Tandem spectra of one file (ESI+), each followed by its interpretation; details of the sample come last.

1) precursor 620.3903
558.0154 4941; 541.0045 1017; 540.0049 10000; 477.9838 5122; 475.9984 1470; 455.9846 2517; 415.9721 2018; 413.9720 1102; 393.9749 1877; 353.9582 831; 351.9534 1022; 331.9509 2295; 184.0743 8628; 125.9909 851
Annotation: Ion formula probably C31H59NO9P+. Much of the strong signal is not assigned to this ion. It comes off at 7.3 min.

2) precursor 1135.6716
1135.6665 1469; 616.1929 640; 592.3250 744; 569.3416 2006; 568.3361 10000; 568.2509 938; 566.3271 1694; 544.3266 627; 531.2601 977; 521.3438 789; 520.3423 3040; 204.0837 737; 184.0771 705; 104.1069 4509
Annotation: The ion is C60H101N2O14P2+. Much of the strong signal is not assigned to this ion. It comes off at 6.5 min.

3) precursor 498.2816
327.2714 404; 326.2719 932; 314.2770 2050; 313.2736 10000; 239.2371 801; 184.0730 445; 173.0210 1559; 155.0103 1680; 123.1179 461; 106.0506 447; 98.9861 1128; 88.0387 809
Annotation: Probably LPS 16:0, C22H44NO9P, as [M+H]+. Estimated probability 0.75. It comes off at 6.5 min.
Peak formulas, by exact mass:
- 88.0387 C3H6NO2+
- 106.0506 C3H8NO3+
- 155.0103 C3H8O5P+
- 173.0210 C3H10O6P+
- 239.2371 C16H31O+
- 313.2736 C19H37O3+

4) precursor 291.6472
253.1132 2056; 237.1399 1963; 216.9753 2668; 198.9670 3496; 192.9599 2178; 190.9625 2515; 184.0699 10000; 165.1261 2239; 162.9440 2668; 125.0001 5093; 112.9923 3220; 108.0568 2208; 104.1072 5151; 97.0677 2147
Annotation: Unassigned. It comes off at 6.5 min.

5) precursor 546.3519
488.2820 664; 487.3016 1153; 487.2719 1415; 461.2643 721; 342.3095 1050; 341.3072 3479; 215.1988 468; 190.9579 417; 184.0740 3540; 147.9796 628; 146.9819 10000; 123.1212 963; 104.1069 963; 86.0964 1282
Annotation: Probably LPC 18:0, C26H54NO7P, as [M+Na]+. Estimated probability 0.75. It comes off at 7.2 min.
Peak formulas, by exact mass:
- 86.0964 C5H12N+
- 104.1069 C5H14NO+
- 146.9819 C2H5NaO4P+
- 147.9796 C3H3NO4P+
- 215.1988 C13H27O2+
- 461.2643 C21H43NaO7P+ loss of C5H11N

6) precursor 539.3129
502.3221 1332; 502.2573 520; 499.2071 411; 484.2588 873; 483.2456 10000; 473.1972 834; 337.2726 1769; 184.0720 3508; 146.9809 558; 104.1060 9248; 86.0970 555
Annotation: Ion formula probably C24H48N2O9P+. This ion alone may not settle the call. Estimated probability 0.63. It comes off at 6.5 min.
Peak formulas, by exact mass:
- 86.0970 C5H12N+
- 104.1060 C5H14NO+
- 337.2726 C21H37O3+
- 483.2456 C20H40N2O9P+ loss of C4H8

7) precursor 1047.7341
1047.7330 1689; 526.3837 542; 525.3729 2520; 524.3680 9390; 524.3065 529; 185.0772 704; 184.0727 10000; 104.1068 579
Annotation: Ion formula probably C52H109N2O14P2+. Much of the strong signal is not assigned to this ion. It comes off at 7.2 min.

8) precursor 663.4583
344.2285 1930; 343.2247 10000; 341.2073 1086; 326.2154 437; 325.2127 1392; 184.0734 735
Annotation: Ion formula probably C40H64NaO6+. A better scan would help confirm this. Estimated probability 0.87. It comes off at 7.0 min.

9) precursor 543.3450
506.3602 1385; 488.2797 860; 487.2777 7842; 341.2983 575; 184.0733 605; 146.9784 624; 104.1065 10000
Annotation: Neutral losses: C4H8 to 487.2777. By mass alone: 104.1065 C5H14NO+. It comes off at 7.4 min.

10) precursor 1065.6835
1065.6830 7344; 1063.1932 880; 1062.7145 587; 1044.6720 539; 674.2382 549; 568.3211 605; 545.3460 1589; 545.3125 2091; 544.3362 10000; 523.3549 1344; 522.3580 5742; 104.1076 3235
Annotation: The ion is C52H104N2NaO14P2+. Much of the strong signal is not assigned to this ion. It comes off at 6.9 min.

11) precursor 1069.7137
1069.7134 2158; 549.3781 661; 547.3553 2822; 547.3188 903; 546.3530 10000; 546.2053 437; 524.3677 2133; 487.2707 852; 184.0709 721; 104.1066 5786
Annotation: The ion is C52H108N2NaO14P2+. Much of the strong signal is not assigned to this ion. It comes off at 7.4 min.

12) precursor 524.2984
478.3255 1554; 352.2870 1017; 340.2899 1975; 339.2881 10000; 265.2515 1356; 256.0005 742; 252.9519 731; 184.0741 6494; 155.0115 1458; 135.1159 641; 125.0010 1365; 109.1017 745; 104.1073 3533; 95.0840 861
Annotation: Probably LPS 18:1, C24H46NO9P, as [M+H]+. A better scan would help confirm this. Estimated probability 0.78. It comes off at 6.7 min.
Peak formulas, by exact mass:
- 95.0840 C7H11+
- 104.1073 C5H14NO+
- 109.1017 C8H13+
- 135.1159 C10H15+
- 265.2515 C18H33O+
- 339.2881 C21H39O3+

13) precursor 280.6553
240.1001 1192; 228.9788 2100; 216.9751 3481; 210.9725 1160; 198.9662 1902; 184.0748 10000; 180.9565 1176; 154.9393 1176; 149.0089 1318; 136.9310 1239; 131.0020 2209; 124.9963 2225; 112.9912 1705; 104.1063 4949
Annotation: No annotation. It comes off at 6.9 min.

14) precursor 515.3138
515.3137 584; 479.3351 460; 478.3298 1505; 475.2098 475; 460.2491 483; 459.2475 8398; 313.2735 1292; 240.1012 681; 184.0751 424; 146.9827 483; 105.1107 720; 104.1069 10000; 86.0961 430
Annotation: Neutral losses: C4H8 to 459.2475. By mass alone: 104.1069 C5H14NO+. It comes off at 6.7 min.

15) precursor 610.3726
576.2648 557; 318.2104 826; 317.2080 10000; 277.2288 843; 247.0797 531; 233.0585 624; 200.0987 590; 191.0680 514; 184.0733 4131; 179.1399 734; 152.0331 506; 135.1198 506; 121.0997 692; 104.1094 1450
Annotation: A weak lead: PC 21:1;O2, C29H56NO10P, [M+H]+. A better scan would help confirm this. Estimated probability 0.80. It comes off at 6.9 min.
Peak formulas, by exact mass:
- 121.0997 C9H13+
- 152.0331 C7H6NO3+
- 191.0680 C11H11O3+
- 247.0797 C10H15O7+
- 317.2080 C20H29O3+

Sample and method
Source: Mus musculus
Instrument: maXis
Study design: Blood samples from antibiotic-treated mice were profiled by mass spectrometry.
Run details: material: blood; method: maXis qTOF
Title: Antibiotic Mice blood 2.11.19
MassIVE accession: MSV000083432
